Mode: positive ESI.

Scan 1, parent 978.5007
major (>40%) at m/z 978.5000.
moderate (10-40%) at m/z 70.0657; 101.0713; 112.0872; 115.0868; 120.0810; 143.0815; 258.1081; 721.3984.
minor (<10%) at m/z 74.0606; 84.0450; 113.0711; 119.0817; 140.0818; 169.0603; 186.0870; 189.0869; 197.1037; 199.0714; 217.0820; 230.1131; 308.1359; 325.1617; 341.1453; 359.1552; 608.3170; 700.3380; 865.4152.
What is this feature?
Fragments with one fitting formula: 143.0815 C6H11N2O2+, 120.0810 C8H10N+, 115.0868 C5H11N2O+, 112.0872 C5H10N3+, 101.0713 C4H9N2O+, 84.0450 C4H6NO+, 74.0606 C3H8NO+, 70.0657 C4H8N+. Possible markers: 120.0810 (phenylalanine immonium), 84.0450 (glutamate or glutamine fragment), 70.0657 (proline immonium). Eluted at 3.9 min.

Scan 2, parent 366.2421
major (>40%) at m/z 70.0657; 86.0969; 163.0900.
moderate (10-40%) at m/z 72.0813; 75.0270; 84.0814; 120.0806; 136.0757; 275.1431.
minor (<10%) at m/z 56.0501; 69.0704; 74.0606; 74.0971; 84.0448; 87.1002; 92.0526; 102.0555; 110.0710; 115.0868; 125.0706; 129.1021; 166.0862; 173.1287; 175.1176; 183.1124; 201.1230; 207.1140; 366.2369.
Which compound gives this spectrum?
Fragments with one fitting formula: 173.1287 C8H17N2O2+, 136.0757 C8H10NO+, 129.1021 C6H13N2O+, 115.0868 C5H11N2O+, 86.0969 C5H12N+, 84.0814 C5H10N+, 72.0813 C4H10N+, 70.0657 C4H8N+. Possible markers: 136.0757 (tyrosine immonium), 86.0969 (leucine or isoleucine immonium), 84.0814 (lysine or pipecolate immonium). Eluted at 3.9 min.

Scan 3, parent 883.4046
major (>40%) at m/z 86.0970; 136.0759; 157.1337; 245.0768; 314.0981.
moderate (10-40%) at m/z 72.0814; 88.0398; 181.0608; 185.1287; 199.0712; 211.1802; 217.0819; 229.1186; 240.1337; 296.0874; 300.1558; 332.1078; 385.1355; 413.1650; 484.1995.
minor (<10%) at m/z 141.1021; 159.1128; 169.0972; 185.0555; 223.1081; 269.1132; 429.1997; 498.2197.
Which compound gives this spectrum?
Fragments with one fitting formula: 169.0972 C8H13N2O2+, 159.1128 C7H15N2O2+, 157.1337 C8H17N2O+, 136.0759 C8H10NO+, 88.0398 C3H6NO2+, 86.0970 C5H12N+, 72.0814 C4H10N+. Possible markers: 136.0759 (tyrosine immonium), 86.0970 (leucine or isoleucine immonium). Eluted at 4.0 min.

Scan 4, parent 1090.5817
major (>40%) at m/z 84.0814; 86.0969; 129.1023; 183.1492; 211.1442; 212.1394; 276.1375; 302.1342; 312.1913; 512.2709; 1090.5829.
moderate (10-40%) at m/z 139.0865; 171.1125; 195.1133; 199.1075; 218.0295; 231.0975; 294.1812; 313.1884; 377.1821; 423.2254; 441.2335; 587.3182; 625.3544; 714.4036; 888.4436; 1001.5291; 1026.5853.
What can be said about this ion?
Fragments with one fitting formula: 129.1023 C6H13N2O+, 86.0969 C5H12N+, 84.0814 C5H10N+. Possible markers: 86.0969 (leucine or isoleucine immonium), 84.0814 (lysine or pipecolate immonium). Eluted at 4.0 min.

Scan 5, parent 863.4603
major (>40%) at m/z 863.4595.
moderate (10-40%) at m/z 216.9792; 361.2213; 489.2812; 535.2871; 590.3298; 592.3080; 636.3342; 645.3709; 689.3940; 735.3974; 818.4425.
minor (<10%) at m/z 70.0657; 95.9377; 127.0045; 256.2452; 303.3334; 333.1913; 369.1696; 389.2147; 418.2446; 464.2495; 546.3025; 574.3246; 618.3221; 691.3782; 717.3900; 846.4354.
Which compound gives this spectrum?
Neutral losses: NH3 to 846.4354, CH3NO to 818.4425. Fragments with one fitting formula: 70.0657 C4H8N+. Possible markers: 70.0657 (proline immonium). Eluted at 4.1 min.

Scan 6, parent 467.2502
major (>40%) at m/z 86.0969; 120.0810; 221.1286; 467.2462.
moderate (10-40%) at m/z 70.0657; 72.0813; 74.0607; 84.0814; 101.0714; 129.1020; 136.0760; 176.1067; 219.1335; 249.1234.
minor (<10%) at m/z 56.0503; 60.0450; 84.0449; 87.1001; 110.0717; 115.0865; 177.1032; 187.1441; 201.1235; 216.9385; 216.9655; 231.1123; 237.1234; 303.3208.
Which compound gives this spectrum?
Fragments with one fitting formula: 136.0760 C8H10NO+, 120.0810 C8H10N+, 101.0714 C4H9N2O+, 86.0969 C5H12N+, 84.0814 C5H10N+, 74.0607 C3H8NO+, 72.0813 C4H10N+, 70.0657 C4H8N+. Possible markers: 120.0810 (phenylalanine immonium), 86.0969 (leucine or isoleucine immonium), 84.0814 (lysine or pipecolate immonium). Formula candidates: C22H35N4O7+ (78% of fragment height). Eluted at 4.1 min.

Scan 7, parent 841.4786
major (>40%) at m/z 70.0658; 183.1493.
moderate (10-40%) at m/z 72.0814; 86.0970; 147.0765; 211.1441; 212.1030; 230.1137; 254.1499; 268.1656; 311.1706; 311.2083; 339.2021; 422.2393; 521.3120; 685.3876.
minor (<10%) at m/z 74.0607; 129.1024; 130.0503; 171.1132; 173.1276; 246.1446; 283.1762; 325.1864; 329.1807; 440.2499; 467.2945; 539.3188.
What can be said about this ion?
Fragments with one fitting formula: 147.0765 C5H11N2O3+, 130.0503 C5H8NO3+, 129.1024 C6H13N2O+, 86.0970 C5H12N+, 72.0814 C4H10N+, 70.0658 C4H8N+. Possible markers: 70.0658 (proline immonium). Eluted at 4.1 min.

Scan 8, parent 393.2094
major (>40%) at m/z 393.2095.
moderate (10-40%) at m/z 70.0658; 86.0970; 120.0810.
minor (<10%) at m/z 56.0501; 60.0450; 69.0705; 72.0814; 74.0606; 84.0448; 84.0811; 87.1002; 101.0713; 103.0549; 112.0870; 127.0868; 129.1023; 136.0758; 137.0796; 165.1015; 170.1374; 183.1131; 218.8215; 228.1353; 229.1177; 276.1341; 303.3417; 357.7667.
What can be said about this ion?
Formula candidates: C14H29N6O7+ (93% of fragment height). If right, neutral C14H28N6O7, [M+H]+. Under C14H29N6O7+: fragments: 120.0810 C8H10N+, 86.0970 C5H12N+, 84.0811 C5H10N+, 84.0448 C4H6NO+, 72.0814 C4H10N+, 70.0658 C4H8N+. Eluted at 4.1 min.

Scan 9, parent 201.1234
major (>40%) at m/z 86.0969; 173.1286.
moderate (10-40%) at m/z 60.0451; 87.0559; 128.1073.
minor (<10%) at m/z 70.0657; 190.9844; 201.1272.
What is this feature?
Neutral losses: CO to 173.1286. Fragments: 173.1286 C8H17N2O2+, 128.1073 C7H14NO+, 87.0559 C3H7N2O+, 86.0969 C5H12N+, 70.0657 C4H8N+, 60.0451 C2H6NO+. Likely formula C9H16N2O3 ([M+H]+, ion C9H17N2O3+). Likely class: Carboxylic acids and derivatives. Estimated probability 0.86. Eluted at 4.2 min.
Candidates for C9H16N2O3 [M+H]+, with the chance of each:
  Cyclo-(Ile-Ser), CCC(C)C1NC(=O)C(CO)NC1=O: 29%
  CC(C)CC1N=C(O)C(CO)N=C1O: 19%
  none of these: 52%

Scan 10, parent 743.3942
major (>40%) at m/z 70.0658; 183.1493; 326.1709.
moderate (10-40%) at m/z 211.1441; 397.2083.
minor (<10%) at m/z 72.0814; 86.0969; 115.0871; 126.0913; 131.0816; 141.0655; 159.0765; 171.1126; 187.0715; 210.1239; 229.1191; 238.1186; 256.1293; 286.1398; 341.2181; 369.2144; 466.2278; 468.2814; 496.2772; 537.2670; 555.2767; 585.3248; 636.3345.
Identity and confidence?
Tentative composition C32H55N8O12+. The call may need more than this one scan. Estimated probability 0.77. Eluted at 4.2 min.

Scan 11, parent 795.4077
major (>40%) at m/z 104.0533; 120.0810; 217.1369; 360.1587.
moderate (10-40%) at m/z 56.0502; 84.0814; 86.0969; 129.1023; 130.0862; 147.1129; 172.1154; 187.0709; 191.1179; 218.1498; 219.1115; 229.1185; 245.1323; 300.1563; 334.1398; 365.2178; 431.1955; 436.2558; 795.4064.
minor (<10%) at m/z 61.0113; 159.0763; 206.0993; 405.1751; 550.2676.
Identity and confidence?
Fragments with one fitting formula: 147.1129 C6H15N2O2+, 130.0862 C6H12NO2+, 129.1023 C6H13N2O+, 120.0810 C8H10N+, 86.0969 C5H12N+, 84.0814 C5H10N+. Possible markers: 120.0810 (phenylalanine immonium), 86.0969 (leucine or isoleucine immonium), 84.0814 (lysine or pipecolate immonium). Eluted at 4.2 min.

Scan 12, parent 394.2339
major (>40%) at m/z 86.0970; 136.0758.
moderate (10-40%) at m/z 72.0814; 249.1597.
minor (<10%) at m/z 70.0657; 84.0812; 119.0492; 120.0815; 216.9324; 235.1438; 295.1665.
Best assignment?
Peaks explained: 249.1597 C14H21N2O2+, 136.0758 C8H10NO+, 86.0970 C5H12N+, 72.0814 C4H10N+. Tentatively Tyr-Val-Leu, CC(C)CC(NC(=O)C(NC(=O)C(N)Cc1ccc(O)cc1)C(C)C)C(=O)O or a related isomer (C20H31N3O5, [M+H]+). Estimated probability 0.52. Eluted at 4.2 min.
Candidates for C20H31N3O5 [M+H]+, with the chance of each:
  Tyr-Val-Leu, CC(C)CC(NC(=O)C(NC(=O)C(N)Cc1ccc(O)cc1)C(C)C)C(=O)O: 25%
  Tyr-Val-Ile, CCC(C)C(NC(=O)C(NC(=O)C(N)Cc1ccc(O)cc1)C(C)C)C(=O)O: 7%
  none of these: 68%

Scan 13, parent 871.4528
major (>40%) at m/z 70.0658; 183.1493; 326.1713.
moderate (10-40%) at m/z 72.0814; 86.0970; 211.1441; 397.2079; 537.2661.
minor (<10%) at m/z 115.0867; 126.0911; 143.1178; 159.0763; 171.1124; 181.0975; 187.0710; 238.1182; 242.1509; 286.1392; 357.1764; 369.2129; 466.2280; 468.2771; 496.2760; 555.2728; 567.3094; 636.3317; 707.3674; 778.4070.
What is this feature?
Fragments with one fitting formula: 115.0867 C5H11N2O+, 86.0970 C5H12N+, 72.0814 C4H10N+, 70.0658 C4H8N+. Possible markers: 70.0658 (proline immonium). Eluted at 4.3 min.

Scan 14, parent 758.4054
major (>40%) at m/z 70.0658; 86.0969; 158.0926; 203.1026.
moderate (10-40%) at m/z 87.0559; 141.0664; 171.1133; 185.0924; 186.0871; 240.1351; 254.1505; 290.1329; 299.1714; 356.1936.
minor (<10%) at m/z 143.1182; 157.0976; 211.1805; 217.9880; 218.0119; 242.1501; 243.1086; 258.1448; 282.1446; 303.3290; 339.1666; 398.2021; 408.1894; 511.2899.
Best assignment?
Fragments with one fitting formula: 171.1133 C8H15N2O2+, 158.0926 C6H12N3O2+, 157.0976 C7H13N2O2+, 143.1182 C7H15N2O+, 141.0664 C6H9N2O2+, 87.0559 C3H7N2O+, 86.0969 C5H12N+, 70.0658 C4H8N+. Possible markers: 86.0969 (leucine or isoleucine immonium), 70.0658 (proline immonium). Eluted at 4.3 min.

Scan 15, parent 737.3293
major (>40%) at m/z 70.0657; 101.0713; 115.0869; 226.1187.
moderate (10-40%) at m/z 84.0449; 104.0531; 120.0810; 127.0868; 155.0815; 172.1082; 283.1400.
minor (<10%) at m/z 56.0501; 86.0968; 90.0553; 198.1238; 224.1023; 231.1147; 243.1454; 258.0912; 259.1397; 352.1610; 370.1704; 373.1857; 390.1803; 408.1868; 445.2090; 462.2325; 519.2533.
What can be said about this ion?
Fragments with one fitting formula: 172.1082 C7H14N3O2+, 155.0815 C7H11N2O2+, 127.0868 C6H11N2O+, 120.0810 C8H10N+, 115.0869 C5H11N2O+, 101.0713 C4H9N2O+, 84.0449 C4H6NO+, 70.0657 C4H8N+. Possible markers: 70.0657 (proline immonium). Eluted at 4.3 min.

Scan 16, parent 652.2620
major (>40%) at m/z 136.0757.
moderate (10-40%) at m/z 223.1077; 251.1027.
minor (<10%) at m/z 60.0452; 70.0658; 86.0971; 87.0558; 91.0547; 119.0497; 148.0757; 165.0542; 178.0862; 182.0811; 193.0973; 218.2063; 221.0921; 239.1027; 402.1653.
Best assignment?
Assigned ions: 251.1027 C12H15N2O4+, 239.1027 C11H15N2O4+, 223.1077 C11H15N2O3+, 221.0921 C11H13N2O3+, 182.0811 C9H12NO3+, 136.0757 C8H10NO+. Tentative composition C32H38N5O10+. Estimated probability 0.69. Eluted at 4.3 min.
Candidates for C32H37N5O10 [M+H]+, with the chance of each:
  NC(Cc1ccc(O)cc1)C(=O)NC(Cc1ccc(O)cc1)C(=O)NC(CO)C(=O)NC(Cc1ccc(O)cc1)C(=O)NCC(=O)O (in silico): 11%
  NC(CO)C(=O)NC(Cc1ccc(O)cc1)C(=O)NC(Cc1ccc(O)cc1)C(=O)NC(Cc1ccc(O)cc1)C(=O)NCC(=O)O (in silico): 5%
  none of these: 84%

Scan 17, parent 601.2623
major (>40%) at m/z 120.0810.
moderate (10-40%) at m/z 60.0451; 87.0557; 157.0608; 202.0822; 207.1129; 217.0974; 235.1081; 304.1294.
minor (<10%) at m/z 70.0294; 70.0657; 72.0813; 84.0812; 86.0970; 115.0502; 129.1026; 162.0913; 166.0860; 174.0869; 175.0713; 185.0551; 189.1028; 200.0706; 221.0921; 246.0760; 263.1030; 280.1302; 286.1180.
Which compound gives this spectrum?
Fragments with one fitting formula: 157.0608 C6H9N2O3+, 120.0810 C8H10N+, 87.0557 C3H7N2O+, 86.0970 C5H12N+, 72.0813 C4H10N+, 70.0657 C4H8N+, 70.0294 C3H4NO+. Possible markers: 120.0810 (phenylalanine immonium). Eluted at 4.3 min.

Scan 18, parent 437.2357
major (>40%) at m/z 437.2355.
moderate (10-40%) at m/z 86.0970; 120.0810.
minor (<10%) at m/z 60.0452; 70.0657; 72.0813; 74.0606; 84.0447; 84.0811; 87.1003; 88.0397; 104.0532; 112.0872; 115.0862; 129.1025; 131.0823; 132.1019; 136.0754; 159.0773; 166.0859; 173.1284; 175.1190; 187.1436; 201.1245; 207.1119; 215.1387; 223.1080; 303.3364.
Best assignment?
Fragments with one fitting formula: 173.1284 C8H17N2O2+, 129.1025 C6H13N2O+, 120.0810 C8H10N+, 86.0970 C5H12N+, 84.0811 C5H10N+, 74.0606 C3H8NO+, 72.0813 C4H10N+, 70.0657 C4H8N+. Possible markers: 120.0810 (phenylalanine immonium), 86.0970 (leucine or isoleucine immonium), 84.0811 (lysine or pipecolate immonium). Formula candidates: C16H33N6O8+ (87% of fragment height). Eluted at 4.4 min.

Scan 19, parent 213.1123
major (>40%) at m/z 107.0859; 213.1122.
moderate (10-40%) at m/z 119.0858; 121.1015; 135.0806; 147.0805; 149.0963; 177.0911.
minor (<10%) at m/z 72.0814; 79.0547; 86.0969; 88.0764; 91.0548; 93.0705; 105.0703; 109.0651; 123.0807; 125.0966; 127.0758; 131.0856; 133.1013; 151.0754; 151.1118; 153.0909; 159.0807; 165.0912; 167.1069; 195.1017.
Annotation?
Neutral losses: H2O to 195.1017, 2 H2O to 177.0911, C2H4O2 to 153.0909, CH2O2 + H2O to 149.0963. Fragments with one fitting formula: 149.0963 C10H13O+, 147.0805 C10H11O+, 135.0806 C9H11O+, 121.1015 C9H13+, 119.0858 C9H11+, 107.0859 C8H11+, 105.0703 C8H9+, 72.0814 C4H10N+. Eluted at 4.4 min.

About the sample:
Organism or sample type: Chlorogloeopsis fritschii PCC 6912
MS platform: Q Exactive HF
Study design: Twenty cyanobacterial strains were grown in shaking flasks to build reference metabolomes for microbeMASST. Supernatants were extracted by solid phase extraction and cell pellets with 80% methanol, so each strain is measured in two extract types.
Preparation in this study: Shaking flask cultures centrifuged; supernatant extracted by SPE, cell pellet extracted with 80% methanol; Q Exactive HF non-targeted LC-MS/MS.
Sample: setting: shaking flask culture; material: culture supernatant; extract: solid phase extraction
Dataset: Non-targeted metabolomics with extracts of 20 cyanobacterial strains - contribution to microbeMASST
Tags: Cyanobacteria, Non-targeted metabolomics
